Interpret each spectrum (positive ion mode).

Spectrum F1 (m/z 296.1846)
99.044=93 C5H7O2+ loss of C11H19NO2|133.101=31|135.080=137 C9H11O+ loss of C7H15NO3|147.080=44 C10H11O+ loss of C6H15NO3|215.143=71 C15H19O+ loss of CH7NO3|231.138=36|243.138=250 C16H19O2+ loss of 2 H2O + NH3|261.148=1000 C16H21O3+ loss of H2O + NH3|262.151=74
Assignment: Best ion formula, uncertain: C16H26NO4+. Estimated probability 0.52. RT = 256 s

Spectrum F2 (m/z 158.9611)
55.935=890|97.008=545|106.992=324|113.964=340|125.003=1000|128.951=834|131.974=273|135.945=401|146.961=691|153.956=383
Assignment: Reads as inorganic or metal-containing ion. Estimated probability 0.80. RT = 258 s

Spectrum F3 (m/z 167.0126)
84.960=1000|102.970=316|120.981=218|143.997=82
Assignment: Reads as inorganic or metal-containing ion. Estimated probability 0.80. RT = 259 s

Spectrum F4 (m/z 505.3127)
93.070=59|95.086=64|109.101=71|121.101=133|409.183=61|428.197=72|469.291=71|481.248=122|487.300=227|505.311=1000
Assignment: Best ion formula, uncertain: C27H46NaO7+. This scan alone may not settle the call. RT = 259 s

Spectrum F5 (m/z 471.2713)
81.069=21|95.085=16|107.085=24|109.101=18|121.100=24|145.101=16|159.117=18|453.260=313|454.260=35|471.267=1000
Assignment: Mass differences fit H2O to 453.260. Formula candidates: C21H44O9P+ 0.66; C26H40NaO6+ 0.24; C23H39N2O8+ 0.10. The first would be C21H43O9P as [M+H]+. If C21H44O9P+: fragment formulas: 453.260 C21H42O8P+, 159.117 C12H15+, 145.101 C11H13+, 121.100 C9H13+, 109.101 C8H13+, 107.085 C8H11+, 95.085 C7H11+, 81.069 C6H9+. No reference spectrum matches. RT = 259 s

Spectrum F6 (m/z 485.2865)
81.070=71 C6H9+|107.085=64 C8H11+|109.101=66 C8H13+|157.101=60 C12H13+|353.249=116 C24H33O2+ loss of C3H9NaO4|371.258=81 C24H35O3+ loss of C3H7NaO3|413.302=64 C25H42NaO3+ loss of C2O3|463.233=81|467.272=118|485.285=1000 C27H42NaO6+ (precursor)
Assignment: C27H42NaO6+; most likely C27H42O6 as [M+Na]+. No structure assigned. Estimated probability 0.86. RT = 259 s

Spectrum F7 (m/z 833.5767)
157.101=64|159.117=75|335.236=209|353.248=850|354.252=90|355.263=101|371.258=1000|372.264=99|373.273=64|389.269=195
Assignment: By mass alone: 159.117 C12H15+, 157.101 C12H13+. No confident formula. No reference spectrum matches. RT = 260 s

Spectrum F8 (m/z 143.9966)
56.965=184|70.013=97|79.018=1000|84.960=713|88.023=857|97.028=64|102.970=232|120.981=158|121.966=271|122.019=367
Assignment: By mass alone: 97.028 C5H5O2+, 79.018 C5H3O+. No confident formula. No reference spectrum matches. RT = 261 s

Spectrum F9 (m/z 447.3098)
81.070=300 C6H9+|95.085=384 C7H11+|107.085=348 C8H11+|109.101=385 C8H13+|133.101=415 C10H13+|145.100=296 C11H13+|159.116=349 C12H15+|393.281=431|411.290=857 C27H39O3+ loss of 2 H2O|429.303=1000
Assignment: The ion is C27H43O5+. Estimated probability 0.95. RT = 262 s

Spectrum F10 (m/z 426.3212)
81.070=103 C6H9+|147.117=68 C11H15+|159.117=159 C12H15+|161.133=103 C12H17+|301.216=72|313.214=69|337.253=78 C24H33O+ loss of H11NO4|355.263=1000 C24H35O2+ loss of H9NO3|356.267=115|373.274=366 C24H37O3+ loss of 2 H2O + NH3
Assignment: Likely Muricholic acid, CC(CCC(=O)O)C1CCC2C3C(O)C(O)C4CC(O)CCC4(C)C3CCC12C (C24H40O5, [M+NH4]+). Class: Steroids and steroid derivatives. Estimated probability 0.72. RT = 262 s.
Structure candidates for C24H40O5 [M+NH4]+, most likely first: Muricholic acid, CC(CCC(=O)O)C1CCC2C3C(O)C(O)C4CC(O)CCC4(C)C3CCC12C (72%); CC(CCC(=O)O)C1CCC2C3C(O)CC4CC(O)CCC4(C)C3C(O)CC12C (5%); something else (23%)

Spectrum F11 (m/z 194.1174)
58.066=181 C3H8N+ loss of C8H8O2|93.070=26 C7H9+ loss of C4H7NO2|107.049=19|135.044=574 C8H7O2+ loss of C3H9N|149.060=31 C9H9O2+ loss of C2H7N|194.117=1000 C11H16NO2+ (precursor)
Assignment: [M]+ of C11H16NO2; best candidate, uncertain: (4-carboxyphenyl)methyl-trimethylazanium, C[N+](C)(C)Cc1ccc(C(=O)O)cc1. Estimated probability 0.58. RT = 262 s.
Structure candidates for C11H16NO2 [M]+, most likely first: (4-carboxyphenyl)methyl-trimethylazanium, C[N+](C)(C)Cc1ccc(C(=O)O)cc1 (58%); (3-carboxyphenyl)methyl-trimethylazanium, C[N+](C)(C)Cc1cccc(C(=O)O)c1 (6%); something else (36%)

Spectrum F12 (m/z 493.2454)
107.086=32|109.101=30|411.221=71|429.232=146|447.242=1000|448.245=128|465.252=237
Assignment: Mass differences fit CO to 465.252, CH2O2 to 447.242. No confident formula. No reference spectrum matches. RT = 263 s

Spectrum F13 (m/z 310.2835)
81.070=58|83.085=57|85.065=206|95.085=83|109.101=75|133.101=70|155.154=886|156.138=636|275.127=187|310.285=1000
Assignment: By mass alone: 156.138 C9H18NO+, 155.154 C9H19N2+, 109.101 C8H13+, 95.085 C7H11+, 85.065 C5H9O+, 83.085 C6H11+, 81.070 C6H9+. No confident formula. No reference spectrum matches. RT = 263 s

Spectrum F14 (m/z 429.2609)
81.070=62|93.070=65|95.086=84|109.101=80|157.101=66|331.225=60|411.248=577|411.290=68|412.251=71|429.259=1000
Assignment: C24H38NaO5+; most likely C24H38O5 as [M+Na]+. No structure assigned. RT = 265 s

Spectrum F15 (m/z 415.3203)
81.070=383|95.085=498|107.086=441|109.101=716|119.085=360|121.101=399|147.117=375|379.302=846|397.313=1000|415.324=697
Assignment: By mass alone: 147.117 C11H15+, 121.101 C9H13+, 119.085 C9H11+, 109.101 C8H13+, 107.086 C8H11+, 95.085 C7H11+, 81.070 C6H9+. No confident formula. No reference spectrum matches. RT = 267 s

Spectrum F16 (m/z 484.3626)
95.085=154 C7H11+|107.085=131 C8H11+|108.048=103|109.101=109 C8H13+|159.117=124 C12H15+|395.295=307 C27H39O2+ loss of H11NO4|413.305=1000 C27H41O3+ loss of H9NO3|414.307=132|431.315=387 C27H43O4+ loss of 2 H2O + NH3|452.252=104
Assignment: Likely CC(CCCC(CO)C(=O)O)C1CCC2C3C(O)CC4CC(O)CCC4(C)C3CC(O)C12C or a close isomer (C27H46O6, [M+NH4]+). Class: Steroids and steroid derivatives. Estimated probability 0.85. RT = 268 s.
Structure candidates for C27H46O6 [M+NH4]+, most likely first: CC(CCC(O)C(C)C(=O)O)C1CCC2C3C(O)CC4CC(O)CCC4(C)C3CC(O)C12C (9%); CC(CCCC(CO)C(=O)O)C1CCC2C3C(O)CC4CC(O)CCC4(C)C3CC(O)C12C (8%); CC(CCCC(C)C1CCC2C3C(O)CC4CC(O)CC(O)C4(C)C3CC(O)C12C)C(=O)O (3%); something else (80%)

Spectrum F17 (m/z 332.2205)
81.070=392 C6H9+|95.085=265 C7H11+|109.101=250 C8H13+|149.060=238 C9H9O2+ loss of C11H21NO|209.133=793|251.179=1000 C19H23+ loss of CH7NO3|279.231=339|285.186=229 C19H25O2+ loss of CH5NO|297.185=871 C20H25O2+ loss of H2O + NH3|315.195=259 C20H27O3+ loss of NH3
Assignment: Best ion formula, uncertain: C20H30NO3+. Estimated probability 0.53. RT = 268 s

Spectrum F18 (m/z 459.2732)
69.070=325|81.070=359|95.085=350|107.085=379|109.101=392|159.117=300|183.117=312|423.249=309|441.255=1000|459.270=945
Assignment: By mass alone: 159.117 C12H15+, 109.101 C8H13+, 107.085 C8H11+, 95.085 C7H11+, 81.070 C6H9+, 69.070 C5H9+. No confident formula. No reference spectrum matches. RT = 269 s

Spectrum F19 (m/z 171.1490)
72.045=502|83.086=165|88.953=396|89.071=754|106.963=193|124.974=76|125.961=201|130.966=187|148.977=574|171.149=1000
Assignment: The ion is C9H19N2O+. RT = 269 s

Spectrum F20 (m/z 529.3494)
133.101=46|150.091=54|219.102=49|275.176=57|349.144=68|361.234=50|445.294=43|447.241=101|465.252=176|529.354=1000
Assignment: By mass alone: 150.091 C9H12NO+, 133.101 C10H13+. No confident formula. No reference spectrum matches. RT = 271 s

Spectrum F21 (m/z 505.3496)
81.070=566 C6H9+|95.086=607 C7H11+|105.070=391 C8H9+|107.085=355 C8H11+|109.101=915 C8H13+|121.101=642 C9H13+|133.101=676 C10H13+|159.117=380 C12H15+|464.216=729|487.307=1000
Assignment: Best ion formula, uncertain: C30H49O6+. This scan alone may not settle the call. Estimated probability 0.64. RT = 271 s

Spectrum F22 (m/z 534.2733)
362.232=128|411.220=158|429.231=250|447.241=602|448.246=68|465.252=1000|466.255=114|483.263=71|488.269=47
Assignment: Formula candidates: C25H44NO9S+ 0.40. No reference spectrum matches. RT = 272 s

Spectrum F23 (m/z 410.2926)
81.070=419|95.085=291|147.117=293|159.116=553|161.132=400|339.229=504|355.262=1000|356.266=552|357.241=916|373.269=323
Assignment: By mass alone: 161.132 C12H17+, 159.116 C12H15+, 147.117 C11H15+, 95.085 C7H11+, 81.070 C6H9+. No confident formula. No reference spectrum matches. RT = 272 s

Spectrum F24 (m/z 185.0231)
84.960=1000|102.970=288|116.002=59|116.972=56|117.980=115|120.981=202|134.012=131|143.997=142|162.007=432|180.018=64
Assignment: Reads as calcium adduct ion (CaC5H9N2O3+). Estimated probability 0.93. RT = 273 s

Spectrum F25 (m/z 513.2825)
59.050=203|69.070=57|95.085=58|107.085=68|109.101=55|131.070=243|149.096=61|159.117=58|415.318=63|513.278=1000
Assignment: By mass alone: 159.117 C12H15+, 149.096 C10H13O+, 131.070 C6H11O3+, 109.101 C8H13+, 107.085 C8H11+, 95.085 C7H11+, 69.070 C5H9+, 59.050 C3H7O+. Formula candidates: C30H41O7+ 0.33. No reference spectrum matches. RT = 273 s

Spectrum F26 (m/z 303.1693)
124.076=45 C7H10NO+ loss of C10H13NO2|148.076=57 C9H10NO+ loss of C8H13NO2|166.086=146 C9H12NO2+ loss of C8H11NO|180.102=30|230.142=57|243.149=911 C15H19N2O+ loss of C2H4O2|244.152=91|285.160=44 C17H21N2O2+ loss of H2O|287.138=33|303.169=1000 C17H23N2O3+ (precursor)
Assignment: [M+H]+ of C17H22N2O3; a weak lead is CCC1=C(C)C(=O)NC1=Cc1[nH]c(C)c(CCC(=O)O)c1C or something close to it. Class: Tetrapyrroles and derivatives. Estimated probability 0.52. RT = 274 s.
Structure candidates for C17H22N2O3 [M+H]+, most likely first: CCC1=C(C)C(=O)NC1=Cc1[nH]c(C)c(CCC(=O)O)c1C (29%); CCC1=C(CC)C(=Cc2[nH]cc(CCC(=O)O)c2C)NC1=O (5%); CCC1=C(C)C(=O)NC1=Cc1cc(C)c(CCCC(=O)O)[nH]1 (4%); something else (62%)

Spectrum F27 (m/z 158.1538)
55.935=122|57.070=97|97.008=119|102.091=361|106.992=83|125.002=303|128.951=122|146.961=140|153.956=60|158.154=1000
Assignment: C9H20NO+; most likely C9H19NO as [M+H]+. No structure assigned. RT = 274 s

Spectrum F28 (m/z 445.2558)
81.070=106 C6H9+|93.070=75 C7H9+|95.085=110 C7H11+|107.085=102 C8H11+|109.101=94 C8H13+|145.101=94 C11H13+|147.116=74 C11H15+|409.268=114|427.282=100|445.254=1000 C24H38NaO6+ (precursor)
Assignment: Best ion formula, uncertain: C24H38NaO6+. Estimated probability 0.70. RT = 275 s

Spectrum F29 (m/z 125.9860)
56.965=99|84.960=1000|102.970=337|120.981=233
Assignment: Reads as calcium adduct ion (CaC3H4NO2+). Estimated probability 0.65. RT = 276 s

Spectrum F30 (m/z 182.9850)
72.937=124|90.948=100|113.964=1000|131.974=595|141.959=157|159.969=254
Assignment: Reads as inorganic or metal-containing ion. Estimated probability 0.80. RT = 276 s

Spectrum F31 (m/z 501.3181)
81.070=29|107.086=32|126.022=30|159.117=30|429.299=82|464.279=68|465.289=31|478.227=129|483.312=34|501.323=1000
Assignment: By mass alone: 159.117 C12H15+, 107.086 C8H11+, 81.070 C6H9+. No confident formula. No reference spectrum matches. RT = 276 s

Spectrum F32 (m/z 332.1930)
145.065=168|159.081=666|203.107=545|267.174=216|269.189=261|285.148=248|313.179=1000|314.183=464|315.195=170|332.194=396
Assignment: [M+H]+ of C20H26O4; a weak lead is 15-Hydroxy-7-oxodehydroabietic acid, CC(C)(O)c1ccc2c(c1)C(=O)CC1C(C)(C(=O)O)CCCC21C or something close to it. The selected precursor is its M+1 isotope peak. Estimated probability 0.60. RT = 277 s

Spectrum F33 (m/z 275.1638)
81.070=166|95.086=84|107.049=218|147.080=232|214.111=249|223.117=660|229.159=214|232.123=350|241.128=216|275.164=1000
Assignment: C17H23O3+; most likely C17H22O3 as [M+H]+. No structure assigned. RT = 277 s

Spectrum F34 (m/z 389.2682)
81.070=93 C6H9+|159.117=201 C12H15+|177.127=115 C12H17O+|317.226=93 C24H29+ loss of H8O4|335.236=382 C24H31O+ loss of 3 H2O|353.247=1000 C24H33O2+ loss of 2 H2O|354.251=130|371.258=900 C24H35O3+ loss of H2O|372.261=107|389.268=610 C24H37O4+ (precursor)
Assignment: Likely CC(CCC(=O)O)C1CCC2C3C(O)C(O)C4CC(O)CCC4(C)C3CC(O)C12C or a close isomer (C24H40O6, [M+H-2H2O]+). Class: Steroids and steroid derivatives. Estimated probability 0.81. RT = 277 s.
Structure candidates, most likely first: 3beta,7alpha,12alpha-Trihydroxychol-5-en-24-oic Acid, CC(CCC(=O)O)C1CCC2C3C(O)C=C4CC(O)CCC4(C)C3CC(O)C12C as [M+H-H2O]+ (11%); CC(CCC(=O)O)C1CCC2C3C(O)C(O)C4CC(O)CCC4(C)C3CC(O)C12C as [M+H-2H2O]+ (5%); CC(CCC(=O)O)C1CCC2C3C(=O)C(O)C4CC(O)CCC4(C)C3CCC12C as [M+H-H2O]+ (4%); something else (80%)

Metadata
Source: Rattus norvegicus
MS platform: maXis
Study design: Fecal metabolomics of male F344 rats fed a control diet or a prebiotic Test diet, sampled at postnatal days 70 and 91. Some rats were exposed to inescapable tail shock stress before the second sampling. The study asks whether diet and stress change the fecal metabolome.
Material: feces
Method: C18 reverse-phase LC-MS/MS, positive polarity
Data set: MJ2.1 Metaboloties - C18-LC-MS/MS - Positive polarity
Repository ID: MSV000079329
